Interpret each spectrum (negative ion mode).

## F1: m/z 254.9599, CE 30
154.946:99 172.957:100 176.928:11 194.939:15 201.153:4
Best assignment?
Likely inorganic or metal-containing ion. (p = 0.80) The spectrum may be mixed. Elutes at 576 s.

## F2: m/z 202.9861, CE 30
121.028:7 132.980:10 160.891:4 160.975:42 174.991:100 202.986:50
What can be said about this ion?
Losses from the precursor: CO to 174.991, C2H2O to 160.975. Elutes at 576 s.

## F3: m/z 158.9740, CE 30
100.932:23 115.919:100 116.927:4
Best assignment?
Likely inorganic or metal-containing ion. (p = 0.80). Elutes at 576 s.

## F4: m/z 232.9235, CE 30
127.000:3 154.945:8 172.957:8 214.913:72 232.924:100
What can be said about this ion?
Likely inorganic or metal-containing ion. (p = 0.80). Elutes at 578 s.

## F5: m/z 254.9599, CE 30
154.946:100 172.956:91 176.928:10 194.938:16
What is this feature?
Likely inorganic or metal-containing ion. (p = 0.80) The spectrum may be mixed. Elutes at 578 s.

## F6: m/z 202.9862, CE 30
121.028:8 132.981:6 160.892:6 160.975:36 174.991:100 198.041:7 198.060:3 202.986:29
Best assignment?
Losses from the precursor: CO to 174.991, C2H2O to 160.975. Tentative formulas, best first: C6H4ClN2O4-, score 0.13. Elutes at 578 s.

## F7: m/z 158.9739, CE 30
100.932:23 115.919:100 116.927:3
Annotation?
Likely inorganic or metal-containing ion. (p = 0.80). Elutes at 579 s.

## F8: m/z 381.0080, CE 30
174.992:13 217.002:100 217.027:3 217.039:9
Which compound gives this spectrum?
Tentative formulas, best first: C14H10ClN4O5S-, score 0.16. Elutes at 579 s.

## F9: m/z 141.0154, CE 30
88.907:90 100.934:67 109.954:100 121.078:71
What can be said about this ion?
Likely inorganic or metal-containing ion. (p = 0.65). Elutes at 580 s.

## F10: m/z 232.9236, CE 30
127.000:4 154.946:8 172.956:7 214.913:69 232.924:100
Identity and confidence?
Likely inorganic or metal-containing ion. (p = 0.80). Elutes at 580 s.

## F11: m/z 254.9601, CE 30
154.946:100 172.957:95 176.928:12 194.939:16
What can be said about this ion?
Likely inorganic or metal-containing ion. (p = 0.80) The spectrum may be mixed. Elutes at 581 s.

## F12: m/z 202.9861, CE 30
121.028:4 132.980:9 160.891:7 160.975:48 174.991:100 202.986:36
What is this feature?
Losses from the precursor: CO to 174.991, C2H2O to 160.975. Tentative formulas, best first: C6H4ClN2O4-, score 0.08. Elutes at 581 s.

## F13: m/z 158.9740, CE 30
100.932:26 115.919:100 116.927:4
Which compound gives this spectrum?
Likely inorganic or metal-containing ion. (p = 0.80). Elutes at 581 s.

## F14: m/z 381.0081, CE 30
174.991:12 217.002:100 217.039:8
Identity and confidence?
Tentative formulas, best first: C14H10ClN4O5S-, score 0.14. Elutes at 582 s.

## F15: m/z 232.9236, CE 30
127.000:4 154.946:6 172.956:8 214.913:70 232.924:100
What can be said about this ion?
Likely inorganic or metal-containing ion. (p = 0.80). Elutes at 583 s.

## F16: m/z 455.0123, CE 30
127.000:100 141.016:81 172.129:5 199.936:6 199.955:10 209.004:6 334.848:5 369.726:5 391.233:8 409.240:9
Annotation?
Reads as magnesium adduct ion (MgC16H15O12S-). (p = 0.65). Elutes at 583 s.

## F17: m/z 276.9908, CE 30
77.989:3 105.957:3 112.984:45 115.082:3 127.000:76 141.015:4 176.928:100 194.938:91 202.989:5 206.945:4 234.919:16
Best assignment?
Likely inorganic or metal-containing ion. (p = 0.80). Elutes at 583 s.

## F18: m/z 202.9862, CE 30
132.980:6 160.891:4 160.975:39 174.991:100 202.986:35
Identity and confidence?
Losses from the precursor: CO to 174.991, C2H2O to 160.975. Elutes at 584 s.

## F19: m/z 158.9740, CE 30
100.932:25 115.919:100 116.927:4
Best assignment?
Likely inorganic or metal-containing ion. (p = 0.80). Elutes at 584 s.

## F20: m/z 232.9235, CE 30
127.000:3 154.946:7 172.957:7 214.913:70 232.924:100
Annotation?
Likely inorganic or metal-containing ion. (p = 0.80). Elutes at 585 s.

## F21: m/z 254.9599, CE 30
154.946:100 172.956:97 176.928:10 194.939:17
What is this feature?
Likely inorganic or metal-containing ion. (p = 0.80) The spectrum may be mixed. Elutes at 586 s.

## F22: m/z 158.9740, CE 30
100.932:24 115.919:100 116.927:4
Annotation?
Likely inorganic or metal-containing ion. (p = 0.80). Elutes at 586 s.

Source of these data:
Organism: Homo sapiens
Instrument: Thermo Q Exactive Plus Orbitrap
Preparation in this study: 20 uL jejunum supernatant, biphasic liquid-liquid extraction; HILIC and CSH LC-MS/MS in positive and negative modes on Q Exactive Plus; MS-DIAL processing.
Sample: material: jejunum lumen supernatant; time: time point 19; method: CSH, negative mode; factor: Time point 19
Study: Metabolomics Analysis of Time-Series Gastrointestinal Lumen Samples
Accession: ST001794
